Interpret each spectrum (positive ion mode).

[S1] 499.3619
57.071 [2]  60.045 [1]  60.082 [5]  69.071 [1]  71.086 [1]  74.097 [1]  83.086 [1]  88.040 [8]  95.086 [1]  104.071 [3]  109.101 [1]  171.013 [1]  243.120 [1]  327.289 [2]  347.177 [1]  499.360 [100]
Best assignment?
Ion formula probably C26H52NaO7+. Another ion of the same compound would help confirm this. Retention 959 s.

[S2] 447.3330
55.055 [22](C4H7+)  57.034 [31](C3H5O+)  57.071 [30](C4H9+)  59.061 [15]  67.055 [7](C5H7+)  69.034 [31](C4H5O+)  69.071 [59](C5H9+)  71.086 [23](C5H11+)  73.029 [21](C3H5O2+)  74.097 [18]  75.045 [26](C3H7O2+)  81.070 [29](C6H9+)  83.086 [52](C6H11+)  85.102 [6](C6H13+)  87.045 [21](C4H7O2+)  95.086 [22](C7H11+)  97.029 [100](C5H5O2+)  97.102 [43](C7H13+)  103.040 [5](C4H7O3+)  109.102 [17](C8H13+)  111.117 [21](C8H15+)  115.040 [29](C5H7O3+)  121.102 [6](C9H13+)  145.050 [12](C6H9O4+)  149.024 [14](C8H5O3+)  153.055 [27](C8H9O3+)  202.962 [17]  220.973 [6]
Best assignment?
Ion formula probably C24H47O7+. Retention 968 s.

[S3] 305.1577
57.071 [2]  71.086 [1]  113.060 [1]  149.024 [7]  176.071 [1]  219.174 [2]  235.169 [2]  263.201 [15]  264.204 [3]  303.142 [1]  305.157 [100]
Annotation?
Low-mass fragments fit 113.060 C6H9O2+, 71.086 C5H11+, 57.071 C4H9+. No formula scored well. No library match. Retention 979 s.

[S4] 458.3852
55.055 [3](C4H7+)  57.071 [4](C4H9+)  58.066 [11](C3H8N+)  59.074 [2]  60.082 [7](C3H10N+)  69.071 [9](C5H9+)  71.086 [3](C5H11+)  74.097 [1](C4H12N+)  75.045 [2](C3H7O2+)  81.071 [2](C6H9+)  83.086 [8](C6H11+)  85.029 [1](C4H5O2+)  85.102 [2](C6H13+)  87.045 [1](C4H7O2+)  89.061 [3]  95.086 [2](C7H11+)  97.102 [6](C7H13+)  111.117 [2](C8H15+)  125.000 [2]  133.086 [2]  144.102 [5](C7H14NO2+)  162.113 [1](C7H16NO3+)  171.138 [2](C10H19O2+)  218.139 [1](C10H20NO4+)  227.201 [2](C14H27O2+)  236.149 [2]  456.338 [16]  458.384 [100](precursor)
What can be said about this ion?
The ion is C26H52NO5+. Retention 961 s.

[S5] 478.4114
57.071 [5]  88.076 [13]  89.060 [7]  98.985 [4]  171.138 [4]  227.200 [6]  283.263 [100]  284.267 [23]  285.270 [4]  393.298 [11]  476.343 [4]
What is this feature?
Low-mass fragments fit 89.060 C4H9O2+, 88.076 C4H10NO+, 57.071 C4H9+. Formula candidates: C26H56NO6+ 0.30. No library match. Retention 959 s.

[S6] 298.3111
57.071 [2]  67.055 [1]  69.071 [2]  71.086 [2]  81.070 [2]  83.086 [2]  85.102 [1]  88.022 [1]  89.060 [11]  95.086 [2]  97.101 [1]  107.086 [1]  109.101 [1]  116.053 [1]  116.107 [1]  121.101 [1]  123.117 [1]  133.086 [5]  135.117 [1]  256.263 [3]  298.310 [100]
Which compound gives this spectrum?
Ion formula probably C19H40NO+. Retention 961 s.

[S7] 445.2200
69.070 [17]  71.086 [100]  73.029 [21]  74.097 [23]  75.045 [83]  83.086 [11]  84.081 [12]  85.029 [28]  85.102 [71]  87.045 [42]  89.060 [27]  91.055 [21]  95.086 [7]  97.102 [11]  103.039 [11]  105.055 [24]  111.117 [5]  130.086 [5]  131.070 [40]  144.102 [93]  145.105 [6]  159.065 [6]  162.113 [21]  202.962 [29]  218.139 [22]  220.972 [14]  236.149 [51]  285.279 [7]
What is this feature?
Low-mass fragments fit 162.113 C7H16NO3+, 111.117 C8H15+, 105.055 C4H9O3+, 103.039 C4H7O3+, 97.102 C7H13+, 95.086 C7H11+, 91.055 C7H7+, 89.060 C4H9O2+, 87.045 C4H7O2+, 85.102 C6H13+, 85.029 C4H5O2+, 84.081 C5H10N+, 83.086 C6H11+, 75.045 C3H7O2+, 74.097 C4H12N+, 71.086 C5H11+, 69.070 C5H9+. Commonly read as 91.055 (benzyl or tropylium), 89.060 (polyethylene glycol unit), though other structures fit. Formula candidates: C20H33N2O9+ 0.09. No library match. Retention 978 s.

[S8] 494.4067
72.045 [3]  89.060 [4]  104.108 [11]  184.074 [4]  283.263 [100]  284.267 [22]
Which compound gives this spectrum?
Ion formula probably C26H56NO7+. Some main peaks are unassigned, so the spectrum may be mixed. Retention 956 s.

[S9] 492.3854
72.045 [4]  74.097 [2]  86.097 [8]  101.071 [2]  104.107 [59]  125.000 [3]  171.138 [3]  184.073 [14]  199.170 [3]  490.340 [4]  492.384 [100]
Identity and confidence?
Formula candidates: C33H50NO2+ 0.71. If C33H50NO2+: assigned ions: 199.170 C12H23O2+, 171.138 C10H19O2+, 104.107 C5H14NO+, 86.097 C5H12N+, 74.097 C4H12N+, 72.045 C3H6NO+. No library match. Retention 971 s.

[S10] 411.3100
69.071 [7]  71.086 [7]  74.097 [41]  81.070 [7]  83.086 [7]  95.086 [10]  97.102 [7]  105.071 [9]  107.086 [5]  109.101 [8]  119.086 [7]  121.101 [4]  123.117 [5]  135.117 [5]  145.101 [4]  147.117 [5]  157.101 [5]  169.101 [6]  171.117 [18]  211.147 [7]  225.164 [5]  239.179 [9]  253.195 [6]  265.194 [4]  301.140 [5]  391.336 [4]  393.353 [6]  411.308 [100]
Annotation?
Low-mass fragments fit 171.117 C13H15+, 169.101 C13H13+, 147.117 C11H15+, 135.117 C10H15+, 123.117 C9H15+, 121.101 C9H13+, 119.086 C9H11+, 109.101 C8H13+, 107.086 C8H11+, 105.071 C8H9+, 97.102 C7H13+, 95.086 C7H11+, 83.086 C6H11+, 81.070 C6H9+, 74.097 C4H12N+, 71.086 C5H11+, 69.071 C5H9+. No formula scored well. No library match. Retention 966 s.

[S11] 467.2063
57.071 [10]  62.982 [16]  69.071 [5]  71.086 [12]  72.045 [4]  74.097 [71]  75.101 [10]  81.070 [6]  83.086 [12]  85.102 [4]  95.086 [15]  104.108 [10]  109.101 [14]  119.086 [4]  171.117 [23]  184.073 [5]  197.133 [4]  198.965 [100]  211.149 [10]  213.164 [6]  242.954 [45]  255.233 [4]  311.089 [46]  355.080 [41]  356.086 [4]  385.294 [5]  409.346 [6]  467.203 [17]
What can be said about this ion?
Low-mass fragments fit 109.101 C8H13+, 104.108 C5H14NO+, 95.086 C7H11+, 83.086 C6H11+, 81.070 C6H9+, 74.097 C4H12N+, 71.086 C5H11+, 57.071 C4H9+. No formula scored well. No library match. Retention 955 s.

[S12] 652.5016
69.071 [3]  83.086 [3]  89.060 [16]  133.086 [5]  309.279 [100](C20H37O2+)  310.282 [26]  311.285 [3]
Annotation?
[M+NH4]+ of C34H66O10; a weak lead is CCCCCCCCC=CCCCCCCCC(=O)OCCOCCOCCOCCOCCOCCOCCOCCO or something close to it. Likely class: Fatty Acyls. Retention 952 s.
Chance of each structure for C34H66O10 [M+NH4]+: CCCCCCCCC=CCCCCCCCC(=O)OCCOCCOCCOCCOCCOCCOCCOCCO: 59%; not listed: 41%

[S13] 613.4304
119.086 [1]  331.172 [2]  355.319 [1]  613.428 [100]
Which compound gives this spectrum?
Ion formula probably C32H62NaO9+. Another ion of the same compound would help confirm this. Retention 973 s.

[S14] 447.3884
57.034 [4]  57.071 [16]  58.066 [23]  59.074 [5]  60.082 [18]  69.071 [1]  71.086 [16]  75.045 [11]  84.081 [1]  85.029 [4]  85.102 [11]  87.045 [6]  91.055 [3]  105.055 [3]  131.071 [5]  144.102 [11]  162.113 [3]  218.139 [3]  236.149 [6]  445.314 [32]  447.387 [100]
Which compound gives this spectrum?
Ion formula probably C25H52NO5+. What was isolated is the M+1 isotope of that ion. Retention 978 s.

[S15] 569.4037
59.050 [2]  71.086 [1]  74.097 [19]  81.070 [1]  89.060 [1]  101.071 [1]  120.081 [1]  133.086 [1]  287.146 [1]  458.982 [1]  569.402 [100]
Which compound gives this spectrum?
Low-mass fragments fit 89.060 C4H9O2+, 74.097 C4H12N+. No formula scored well. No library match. Retention 975 s.

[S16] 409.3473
57.071 [21](C4H9+)  69.071 [19](C5H9+)  71.086 [20](C5H11+)  74.097 [100]  81.071 [19](C6H9+)  83.086 [18](C6H11+)  85.102 [11](C6H13+)  93.070 [11](C7H9+)  95.086 [32](C7H11+)  97.102 [18](C7H13+)  105.070 [32](C8H9+)  107.086 [13](C8H11+)  109.102 [23](C8H13+)  119.086 [24](C9H11+)  121.101 [15](C9H13+)  145.101 [17](C11H13+)  157.101 [15](C12H13+)  159.117 [14](C12H15+)  169.101 [25](C13H13+)  171.117 [64](C13H15+)  185.132 [11](C14H17+)  209.132 [11](C16H17+)  211.148 [23](C16H19+)  213.165 [11](C16H21+)  239.179 [14]  265.195 [15](C20H25+)  284.267 [15]  393.353 [11]
Annotation?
The ion is C29H45O+. Retention 964 s.

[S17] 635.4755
69.071 [6](C5H9+)  81.071 [5](C6H9+)  83.086 [6](C6H11+)  89.060 [16]  95.086 [4]  97.102 [4]  133.086 [4]  309.279 [100](C20H37O2+)  310.282 [24]
What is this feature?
[M+H]+ of C34H66O10; a weak lead is CCCCCCCCC=CCCCCCCCC(=O)OCCOCCOCCOCCOCCOCCOCCOCCO or something close to it. Retention 961 s.
Chance of each structure for C34H66O10 [M+H]+: CCCCCCCCC=CCCCCCCCC(=O)OCCOCCOCCOCCOCCOCCOCCOCCO: 66%; not listed: 34%

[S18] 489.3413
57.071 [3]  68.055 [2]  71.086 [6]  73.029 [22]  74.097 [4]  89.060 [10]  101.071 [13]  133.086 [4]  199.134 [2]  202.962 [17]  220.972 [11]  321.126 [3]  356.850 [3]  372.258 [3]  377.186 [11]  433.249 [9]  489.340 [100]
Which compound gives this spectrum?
Ion formula probably C24H50NaO8+. Another ion of the same compound would help confirm this. Retention 976 s.

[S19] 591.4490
69.071 [6](C5H9+)  81.071 [3]  83.086 [5](C6H11+)  89.060 [13]  95.086 [4](C7H11+)  97.102 [3]  133.086 [3]  309.279 [100](C20H37O2+)  310.282 [23]
What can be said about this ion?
Ion formula probably C32H63O9+. Retention 974 s.

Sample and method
Species: Theonella swinhoei
MS platform: Q Exactive
Strain: yellow chemotype
Material: whole sponge
Data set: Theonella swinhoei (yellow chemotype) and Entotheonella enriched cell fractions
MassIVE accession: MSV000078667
